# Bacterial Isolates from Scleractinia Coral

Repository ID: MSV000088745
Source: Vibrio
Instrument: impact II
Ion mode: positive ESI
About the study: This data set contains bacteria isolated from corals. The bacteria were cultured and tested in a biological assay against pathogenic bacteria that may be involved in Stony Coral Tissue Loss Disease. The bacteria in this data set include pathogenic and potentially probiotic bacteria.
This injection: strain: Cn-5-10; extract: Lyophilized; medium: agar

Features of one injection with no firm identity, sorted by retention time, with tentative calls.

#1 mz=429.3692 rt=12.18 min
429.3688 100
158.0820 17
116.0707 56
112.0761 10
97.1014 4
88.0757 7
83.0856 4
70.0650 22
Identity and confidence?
Tentative composition C24H49N2O4+.
Fragment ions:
  70.0650 C4H8N+
  83.0856 C6H11+
  88.0757 C4H10NO+
  97.1014 C7H13+
  112.0761 C6H10NO+
  116.0707 C5H10NO2+
  158.0820 C7H12NO3+
  429.3688 precursor

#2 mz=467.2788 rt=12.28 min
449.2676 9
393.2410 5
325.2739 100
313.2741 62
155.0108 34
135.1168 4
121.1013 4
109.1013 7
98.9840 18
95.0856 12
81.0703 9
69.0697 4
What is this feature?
Tentative composition C22H44O8P+. Another ion of the same compound would help confirm this.
Fragment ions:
  81.0703 C6H9+
  95.0856 C7H11+
  98.9840 H4O4P+
  109.1013 C8H13+
  121.1013 C9H13+
  155.0108 C3H8O5P+
  313.2741 C19H37O3+
  325.2739 C20H37O3+
  393.2410 C19H38O6P+ (C3H6O2 lost)
  449.2676 C22H42O7P+ (H2O lost)

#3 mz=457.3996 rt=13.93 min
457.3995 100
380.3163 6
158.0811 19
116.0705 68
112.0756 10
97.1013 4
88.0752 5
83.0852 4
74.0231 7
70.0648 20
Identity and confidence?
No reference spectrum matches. Formula candidates: C26H53N2O4+ 0.78. Top candidate: [M+H]+ of C26H52N2O4. If C26H53N2O4+: main product ions: 380.3163 C23H42NO3+, 158.0811 C7H12NO3+, 116.0705 C5H10NO2+, 112.0756 C6H10NO+, 97.1013 C7H13+, 88.0752 C4H10NO+, 83.0852 C6H11+, 74.0231 C2H4NO2+, 70.0648 C4H8N+.

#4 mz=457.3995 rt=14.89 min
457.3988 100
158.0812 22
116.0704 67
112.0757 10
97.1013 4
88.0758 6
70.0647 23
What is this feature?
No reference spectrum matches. Formula candidates: C26H53N2O4+ 0.76. Top candidate: [M+H]+ of C26H52N2O4. If C26H53N2O4+: fragment formulas: 158.0812 C7H12NO3+, 116.0704 C5H10NO2+, 112.0757 C6H10NO+, 97.1013 C7H13+, 88.0758 C4H10NO+, 70.0647 C4H8N+.

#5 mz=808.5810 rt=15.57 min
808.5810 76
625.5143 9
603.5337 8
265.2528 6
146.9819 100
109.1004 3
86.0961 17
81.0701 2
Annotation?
Ion C44H84NNaO8P+, likely [M+Na]+ of C44H84NO8P; structure open. Likely class: Glycerophospholipids.
Fragment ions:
  86.0961 C5H12N+
  146.9819 C2H5NaO4P+
  265.2528 C18H33O+
  808.5810 precursor

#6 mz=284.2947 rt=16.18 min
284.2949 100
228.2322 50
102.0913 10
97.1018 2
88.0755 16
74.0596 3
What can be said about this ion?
Ion C18H38NO+, likely [M+H]+ of C18H37NO; structure open.
Chance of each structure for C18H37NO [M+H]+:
  N-butyltetradecanamide, CCCCCCCCCCCCCC(=O)NCCCC: 9%
  N-(2-methylpropyl)tetradecanamide, CCCCCCCCCCCCCC(=O)NCC(C)C (in silico): 5%
  not listed: 86%
Fragment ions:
  74.0596 C3H8NO+
  88.0755 C4H10NO+
  102.0913 C5H12NO+
  228.2322 C14H30NO+ (C4H8 lost)
  284.2949 precursor

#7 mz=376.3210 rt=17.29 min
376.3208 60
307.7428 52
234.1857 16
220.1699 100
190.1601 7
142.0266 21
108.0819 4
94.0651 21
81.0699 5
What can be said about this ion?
Ion C24H42NO2+, likely [M+H]+ of C24H41NO2; structure open.
Fragment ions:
  81.0699 C6H9+
  94.0651 C6H8N+
  190.1601 C13H20N+
  220.1699 C14H22NO+
  234.1857 C15H24NO+
  376.3208 precursor

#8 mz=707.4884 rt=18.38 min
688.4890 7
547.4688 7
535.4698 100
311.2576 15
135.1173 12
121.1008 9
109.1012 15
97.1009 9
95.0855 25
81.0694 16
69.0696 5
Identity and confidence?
The ion is C37H72O10P+.

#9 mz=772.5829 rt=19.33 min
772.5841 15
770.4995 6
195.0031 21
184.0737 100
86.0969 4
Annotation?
Ion C43H83NO8P+, likely [M+H]+ of C43H82NO8P; structure open. Likely class: Glycerophospholipids.
Fragment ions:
  184.0737 C5H15NO4P+
  772.5841 precursor

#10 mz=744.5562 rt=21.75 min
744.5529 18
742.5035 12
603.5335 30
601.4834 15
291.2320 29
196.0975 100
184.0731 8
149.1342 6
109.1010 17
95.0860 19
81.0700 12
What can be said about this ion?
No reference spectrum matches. Formula candidates: C48H74NO5+ 0.41. Small ions: 109.1010 C8H13+, 95.0860 C7H11+, 81.0700 C6H9+.

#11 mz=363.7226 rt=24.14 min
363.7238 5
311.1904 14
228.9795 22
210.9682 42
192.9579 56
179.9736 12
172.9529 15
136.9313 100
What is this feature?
Reads as inorganic or metal-containing ion.
